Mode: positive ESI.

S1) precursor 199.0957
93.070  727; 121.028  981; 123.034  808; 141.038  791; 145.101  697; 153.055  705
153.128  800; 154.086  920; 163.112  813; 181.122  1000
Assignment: Precursor loses C2H6O to 153.055. Low-mass fragments fit 153.055 C8H9O3+, 145.101 C11H13+, 93.070 C7H9+. Observed at 1.0 min.

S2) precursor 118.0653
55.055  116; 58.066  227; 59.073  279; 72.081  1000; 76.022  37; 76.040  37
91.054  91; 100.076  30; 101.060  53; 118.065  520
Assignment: Tentative composition C8H8N+. Observed at 1.0 min.

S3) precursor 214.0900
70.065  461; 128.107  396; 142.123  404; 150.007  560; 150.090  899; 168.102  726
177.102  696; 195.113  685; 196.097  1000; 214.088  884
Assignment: Low-mass fragments fit 70.065 C4H8N+. Commonly read as 70.065 (proline immonium), though other structures fit. Observed at 1.0 min.

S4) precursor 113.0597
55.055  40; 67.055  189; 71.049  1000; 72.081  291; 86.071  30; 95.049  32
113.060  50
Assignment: Likely formula C6H8O2 ([M+H]+, ion C6H9O2+). Observed at 1.1 min.
Fragment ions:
  m/z 67.055 C5H7+
  m/z 71.049 C4H7O+
  m/z 113.060 C6H9O2+ (precursor)

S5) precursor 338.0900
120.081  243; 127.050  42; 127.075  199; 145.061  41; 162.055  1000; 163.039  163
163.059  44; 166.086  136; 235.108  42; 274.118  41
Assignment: Tentative composition C15H16NO8+. Observed at 1.1 min.
Fragment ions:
  m/z 120.081 C8H10N+
  m/z 127.075 C7H11O2+
  m/z 162.055 C9H8NO2+
  m/z 163.039 C9H7O3+
  m/z 166.086 C9H12NO2+

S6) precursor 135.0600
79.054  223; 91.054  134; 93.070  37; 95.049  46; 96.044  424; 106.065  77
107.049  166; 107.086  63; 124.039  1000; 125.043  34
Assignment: No confident match or formula. Observed at 1.1 min.

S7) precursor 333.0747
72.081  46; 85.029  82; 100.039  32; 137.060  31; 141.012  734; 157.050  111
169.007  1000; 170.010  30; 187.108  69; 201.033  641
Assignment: Likely COC(=O)Cc1cn(C2OC(CO)C(O)C2O)c(=S)[nH]c1=O (C12H16N2O7S, [M+H]+). Class: Pyrimidine nucleosides. Observed at 1.1 min.
Fragment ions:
  m/z 72.081 C4H10N+
  m/z 85.029 C4H5O2+
  m/z 141.012 C5H5N2OS+
  m/z 157.050 C7H9O4+
  m/z 169.007 C6H5N2O2S+
  m/z 187.108 C8H15N2O3+
  m/z 201.033 C7H9N2O3S+
Ranked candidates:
  74% COC(=O)Cc1cn(C2OC(CO)C(O)C2O)c(=S)[nH]c1=O as [M+H]+
  4% COC(=O)CSc1[nH]c(=O)cc[n+]1C1OC(CO)C(O)C1O as [M+H]+
  22% not listed

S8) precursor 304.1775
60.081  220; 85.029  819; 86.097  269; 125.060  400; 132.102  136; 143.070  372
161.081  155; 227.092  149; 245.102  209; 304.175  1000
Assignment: Tentatively the lipid CAR 7:1;O2 (C14H25NO6, [M+H]+). Observed at 1.1 min.
Fragment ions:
  m/z 60.081 C3H10N+
  m/z 85.029 C4H5O2+
  m/z 86.097 C5H12N+
  m/z 125.060 C7H9O2+
  m/z 132.102 C6H14NO2+
  m/z 143.070 C7H11O3+
  m/z 161.081 C7H13O4+
  m/z 227.092 C11H15O5+
  m/z 245.102 C11H17O6+
  m/z 304.175 C14H26NO6+ (precursor)

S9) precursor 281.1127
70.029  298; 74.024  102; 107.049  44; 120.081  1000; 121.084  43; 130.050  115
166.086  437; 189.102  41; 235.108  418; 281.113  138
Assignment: Tentatively beta-aspartyl-phenylalanine, NC(CC(=O)NC(Cc1ccccc1)C(=O)O)C(=O)O (C13H16N2O5, [M+H]+). Observed at 1.1 min.
Fragment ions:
  m/z 70.029 C3H4NO+
  m/z 74.024 C2H4NO2+
  m/z 107.049 C7H7O+
  m/z 120.081 C8H10N+
  m/z 130.050 C5H8NO3+
  m/z 166.086 C9H12NO2+
  m/z 189.102 C11H13N2O+
  m/z 235.108 C12H15N2O3+
  m/z 281.113 C13H17N2O5+ (precursor)
Ranked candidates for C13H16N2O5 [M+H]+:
  61% beta-aspartyl-phenylalanine, NC(CC(=O)NC(Cc1ccccc1)C(=O)O)C(=O)O
  5% Asp-Phe, NC(CC(=O)O)C(=O)NC(Cc1ccccc1)C(=O)O
  34% not listed

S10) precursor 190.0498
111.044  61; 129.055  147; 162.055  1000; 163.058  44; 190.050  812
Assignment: Likely Kynurenic acid, O=C(O)c1cc(=O)c2ccccc2[nH]1 (C10H7NO3, [M+H]+). Observed at 1.1 min.
Fragment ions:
  m/z 162.055 C9H8NO2+
  m/z 190.050 C10H8NO3+ (precursor)
Ranked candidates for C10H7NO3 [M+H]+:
  76% Kynurenic acid, O=C(O)c1cc(=O)c2ccccc2[nH]1
  24% not listed

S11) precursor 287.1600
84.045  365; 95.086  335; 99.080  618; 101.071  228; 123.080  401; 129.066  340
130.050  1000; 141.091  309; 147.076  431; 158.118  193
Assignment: Likely formula C13H22N2O5 ([M+H]+, ion C13H23N2O5+). Class: Carboxylic acids and derivatives. Observed at 1.2 min.
Fragment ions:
  m/z 84.045 C4H6NO+
  m/z 95.086 C7H11+
  m/z 99.080 C6H11O+
  m/z 101.071 C4H9N2O+
  m/z 123.080 C8H11O+
  m/z 129.066 C5H9N2O2+
  m/z 130.050 C5H8NO3+
  m/z 141.091 C8H13O2+
  m/z 147.076 C5H11N2O3+
  m/z 158.118 C8H16NO2+

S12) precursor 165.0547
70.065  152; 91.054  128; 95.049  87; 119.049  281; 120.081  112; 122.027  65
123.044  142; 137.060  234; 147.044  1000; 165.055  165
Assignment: Precursor loses H2O to 147.044, CO to 137.060, C2H2O to 123.044, CH2O2 to 119.049. Low-mass fragments fit 91.054 C7H7+. Observed at 1.2 min.

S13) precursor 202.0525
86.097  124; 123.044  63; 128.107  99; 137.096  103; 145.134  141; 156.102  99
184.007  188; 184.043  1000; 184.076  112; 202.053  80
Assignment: Tentative composition C8H12NO3S+. This scan alone may not settle the call. Observed at 1.2 min.
Fragment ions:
  m/z 86.097 C5H12N+
  m/z 123.044 C7H7O2+
  m/z 184.043 C8H10NO2S+
  m/z 202.053 C8H12NO3S+ (precursor)

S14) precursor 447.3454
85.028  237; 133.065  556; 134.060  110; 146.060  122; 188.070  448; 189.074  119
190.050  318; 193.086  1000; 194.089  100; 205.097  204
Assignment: Low-mass fragments fit 85.028 C4H5O2+. Observed at 1.2 min.

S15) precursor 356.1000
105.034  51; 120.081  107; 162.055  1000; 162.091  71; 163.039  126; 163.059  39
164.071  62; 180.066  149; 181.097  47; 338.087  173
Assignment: Likely formula C15H17NO9 ([M+H]+, ion C15H18NO9+). Class: Organooxygen compounds. Observed at 1.2 min.
Fragment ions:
  m/z 105.034 C7H5O+
  m/z 120.081 C8H10N+
  m/z 162.055 C9H8NO2+
  m/z 162.091 C10H12NO+
  m/z 163.039 C9H7O3+
  m/z 164.071 C9H10NO2+
  m/z 180.066 C9H10NO3+
  m/z 338.087 C15H16NO8+

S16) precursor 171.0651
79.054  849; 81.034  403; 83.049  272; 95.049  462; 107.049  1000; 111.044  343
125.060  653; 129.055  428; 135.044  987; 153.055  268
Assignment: Tentatively 3,4-dihydroxyphenylglycol, OCC(O)c1ccc(O)c(O)c1 (C8H10O4, [M+H]+). Observed at 1.2 min.
Fragment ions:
  m/z 79.054 C6H7+
  m/z 81.034 C5H5O+
  m/z 83.049 C5H7O+
  m/z 95.049 C6H7O+
  m/z 107.049 C7H7O+
  m/z 111.044 C6H7O2+
  m/z 125.060 C7H9O2+
  m/z 129.055 C6H9O3+
  m/z 135.044 C8H7O2+
  m/z 153.055 C8H9O3+
Ranked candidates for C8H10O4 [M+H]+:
  62% 3,4-dihydroxyphenylglycol, OCC(O)c1ccc(O)c(O)c1
  8% 1,6-Dihydroxy-4-methylcyclohexa-2,4-diene-1-carboxylic acid, CC1=CC(O)C(O)(C(=O)O)C=C1
  4% 1,6-dihydroxy-2-methylcyclohexa-2,4-dienecarboxylic acid, CC1=CC=CC(O)C1(O)C(=O)O
  26% not listed

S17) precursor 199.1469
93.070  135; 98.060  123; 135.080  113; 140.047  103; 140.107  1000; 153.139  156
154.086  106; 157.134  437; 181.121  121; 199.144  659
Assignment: Likely formula C10H18N2O2 ([M+H]+, ion C10H19N2O2+). Observed at 1.2 min.
Fragment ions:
  m/z 93.070 C7H9+
  m/z 98.060 C5H8NO+
  m/z 135.080 C9H11O+
  m/z 140.107 C8H14NO+
  m/z 153.139 C9H17N2+
  m/z 154.086 C8H12NO2+
  m/z 157.134 C8H17N2O+
  m/z 199.144 C10H19N2O2+ (precursor)

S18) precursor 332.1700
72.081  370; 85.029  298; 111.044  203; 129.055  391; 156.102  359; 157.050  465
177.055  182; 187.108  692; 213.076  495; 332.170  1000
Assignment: The ion is C15H26NO7+. Class: Fatty Acyls. Observed at 1.2 min.
Fragment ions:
  m/z 72.081 C4H10N+
  m/z 85.029 C4H5O2+
  m/z 111.044 C6H7O2+
  m/z 129.055 C6H9O3+
  m/z 156.102 C8H14NO2+
  m/z 157.050 C7H9O4+
  m/z 177.055 C10H9O3+
  m/z 213.076 C10H13O5+
  m/z 332.170 C15H26NO7+ (precursor)

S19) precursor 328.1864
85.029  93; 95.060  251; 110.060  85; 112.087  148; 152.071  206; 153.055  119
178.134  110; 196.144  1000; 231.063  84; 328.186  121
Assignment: Likely formula C15H25N3O5 ([M+H]+, ion C15H26N3O5+). Observed at 1.3 min.
Fragment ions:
  m/z 85.029 C4H5O2+
  m/z 95.060 C5H7N2+
  m/z 110.060 C6H8NO+
  m/z 112.087 C5H10N3+
  m/z 152.071 C8H10NO2+
  m/z 153.055 C8H9O3+
  m/z 178.134 C10H16N3+
  m/z 196.144 C10H18N3O+
  m/z 328.186 C15H26N3O5+ (precursor)

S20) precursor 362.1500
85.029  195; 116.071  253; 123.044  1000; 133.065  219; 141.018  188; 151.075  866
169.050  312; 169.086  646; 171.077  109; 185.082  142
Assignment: Low-mass fragments fit 171.077 C7H11N2O3+, 116.071 C5H10NO2+, 85.029 C4H5O2+. Candidate ion formulas, none certain: C13H24N5O5S+ (100% of fragment height); C12H30NO7P2+ (96% of fragment height). Observed at 1.3 min.

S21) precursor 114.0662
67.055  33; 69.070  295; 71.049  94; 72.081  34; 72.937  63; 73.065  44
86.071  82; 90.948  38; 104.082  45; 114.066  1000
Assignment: Tentative composition C4H8N3O+. This scan alone may not settle the call. Observed at 1.3 min.

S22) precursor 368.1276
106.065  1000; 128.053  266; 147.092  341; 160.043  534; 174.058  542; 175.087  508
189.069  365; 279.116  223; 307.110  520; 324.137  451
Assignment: [M+H]+ of C16H21N3O5S; a weak lead is CC1(C)SC(C(NC(=O)C(N)c2ccccc2)C(=O)O)NC1C(=O)O or something close to it. Class: Carboxylic acids and derivatives. Observed at 1.3 min.
Fragment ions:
  m/z 106.065 C7H8N+
  m/z 128.053 C6H10NS+
  m/z 147.092 C9H11N2+
  m/z 160.043 C6H10NO2S+
  m/z 174.058 C7H12NO2S+
  m/z 175.087 C10H11N2O+
  m/z 279.116 C14H19N2O2S+
  m/z 307.110 C15H19N2O3S+
  m/z 324.137 C15H22N3O3S+
Ranked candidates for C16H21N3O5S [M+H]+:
  60% CC1(C)SC(C(NC(=O)C(N)c2ccccc2)C(=O)O)NC1C(=O)O
  40% not listed

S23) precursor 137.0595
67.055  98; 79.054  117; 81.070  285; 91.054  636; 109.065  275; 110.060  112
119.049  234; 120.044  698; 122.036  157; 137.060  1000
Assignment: Likely formula C8H8O2 ([M+H]+, ion C8H9O2+). Observed at 1.3 min.
Fragment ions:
  m/z 67.055 C5H7+
  m/z 79.054 C6H7+
  m/z 81.070 C6H9+
  m/z 91.054 C7H7+
  m/z 109.065 C7H9O+
  m/z 119.049 C8H7O+
  m/z 122.036 C7H6O2+•
  m/z 137.060 C8H9O2+ (precursor)
Ranked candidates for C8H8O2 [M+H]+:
  5% 4-ethylcyclohexa-3,5-diene-1,2-dione, CCC1=CC(=O)C(=O)C=C1
  5% 3-ethylcyclohexa-3,5-diene-1,2-dione, CCC1=CC=CC(=O)C1=O
  4% 2,6-Dimethylbenzoquinone, CC1=CC(=O)C=C(C)C1=O
  86% not listed

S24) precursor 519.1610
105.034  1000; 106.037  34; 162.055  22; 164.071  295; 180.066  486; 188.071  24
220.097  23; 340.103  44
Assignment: Candidate ion formulas, none certain: C24H27N2O11+ (88% of fragment height). If C24H27N2O11+: fragments: 340.103 C15H18NO8+, 180.066 C9H10NO3+, 164.071 C9H10NO2+, 105.034 C7H5O+. Observed at 1.3 min.

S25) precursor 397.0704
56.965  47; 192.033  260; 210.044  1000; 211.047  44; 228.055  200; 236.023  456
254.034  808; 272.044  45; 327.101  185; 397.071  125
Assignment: Candidate ion formulas, none certain: C16H17N2O8S+ (85% of fragment height). Top candidate: [M+H]+ of C16H16N2O8S. If C16H17N2O8S+: main product ions: 254.034 C7H12NO7S+, 236.023 C7H10NO6S+, 210.044 C6H12NO5S+, 192.033 C6H10NO4S+. Observed at 1.3 min.

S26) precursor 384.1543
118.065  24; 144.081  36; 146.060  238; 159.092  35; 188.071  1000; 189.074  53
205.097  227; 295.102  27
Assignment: Tentative composition C20H22N3O5+. Observed at 1.3 min.
Fragment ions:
  m/z 146.060 C9H8NO+
  m/z 188.071 C11H10NO2+
  m/z 205.097 C11H13N2O2+

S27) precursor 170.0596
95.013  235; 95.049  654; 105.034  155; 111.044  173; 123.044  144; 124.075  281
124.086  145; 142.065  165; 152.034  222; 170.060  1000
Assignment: Tentative composition C11H8NO+. Observed at 1.3 min.

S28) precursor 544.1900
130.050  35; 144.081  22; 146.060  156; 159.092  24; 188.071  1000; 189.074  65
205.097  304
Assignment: Candidate ion formulas, none certain: C30H30N3O5S+ (100% of fragment height). Observed at 1.4 min.

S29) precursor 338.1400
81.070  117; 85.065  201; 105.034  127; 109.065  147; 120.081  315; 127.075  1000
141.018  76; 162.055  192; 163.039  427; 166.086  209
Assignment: Low-mass fragments fit 120.081 C8H10N+, 85.065 C5H9O+, 81.070 C6H9+. Commonly read as 120.081 (phenylalanine immonium), though other structures fit. Observed at 1.4 min.

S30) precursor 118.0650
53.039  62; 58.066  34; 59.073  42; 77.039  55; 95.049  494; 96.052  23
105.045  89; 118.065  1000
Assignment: Tentative composition C8H8N+. Observed at 1.4 min.

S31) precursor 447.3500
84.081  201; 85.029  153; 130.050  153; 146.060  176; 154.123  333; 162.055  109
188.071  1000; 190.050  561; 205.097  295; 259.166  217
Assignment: Low-mass fragments fit 154.123 C9H16NO+, 130.050 C5H8NO3+, 85.029 C4H5O2+, 84.081 C5H10N+. Commonly read as 84.081 (lysine or pipecolate immonium), though other structures fit. Observed at 1.4 min.

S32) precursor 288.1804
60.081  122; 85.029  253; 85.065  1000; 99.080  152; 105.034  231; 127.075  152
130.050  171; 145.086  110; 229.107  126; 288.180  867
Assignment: Likely formula C14H25NO5 ([M+H]+, ion C14H26NO5+). Observed at 1.4 min.
Fragment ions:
  m/z 60.081 C3H10N+
  m/z 85.029 C4H5O2+
  m/z 85.065 C5H9O+
  m/z 99.080 C6H11O+
  m/z 105.034 C7H5O+
  m/z 127.075 C7H11O2+
  m/z 130.050 C5H8NO3+
  m/z 145.086 C7H13O3+
  m/z 229.107 C11H17O5+
  m/z 288.180 C14H26NO5+ (precursor)
Ranked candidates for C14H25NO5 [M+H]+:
  9% C[N+](C)(C)CC(CC(=O)[O-])OC(=O)CC1CCCCO1 (in silico)
  91% not listed

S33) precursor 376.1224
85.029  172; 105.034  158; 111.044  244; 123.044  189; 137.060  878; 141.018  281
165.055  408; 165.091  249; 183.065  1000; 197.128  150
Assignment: Likely formula C15H18O10 ([M+NH4]+, ion C15H22NO10+). This scan alone may not settle the call. Observed at 1.4 min.
Fragment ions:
  m/z 85.029 C4H5O2+
  m/z 105.034 C7H5O+
  m/z 111.044 C6H7O2+
  m/z 123.044 C7H7O2+
  m/z 137.060 C8H9O2+
  m/z 141.018 C6H5O4+
  m/z 165.055 C9H9O3+
  m/z 165.091 C10H13O2+
  m/z 183.065 C9H11O4+

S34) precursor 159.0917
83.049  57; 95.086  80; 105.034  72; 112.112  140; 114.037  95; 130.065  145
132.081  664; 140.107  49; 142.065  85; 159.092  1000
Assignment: Tentative composition C10H11N2+. Observed at 1.4 min.
Fragment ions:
  m/z 130.065 C9H8N+
  m/z 132.081 C9H10N+
  m/z 142.065 C10H8N+
  m/z 159.092 C10H11N2+ (precursor)

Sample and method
Species: Homo sapiens
Instrument: Q Exactive
Preparation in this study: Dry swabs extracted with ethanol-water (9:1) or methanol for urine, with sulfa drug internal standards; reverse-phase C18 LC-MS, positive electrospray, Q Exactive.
Sample: material: urine; extract: methanol; method: C18 positive ESI, Q Exactive; clinical group: healthy
Data set: Amerindians UrbanizationGradient
Repository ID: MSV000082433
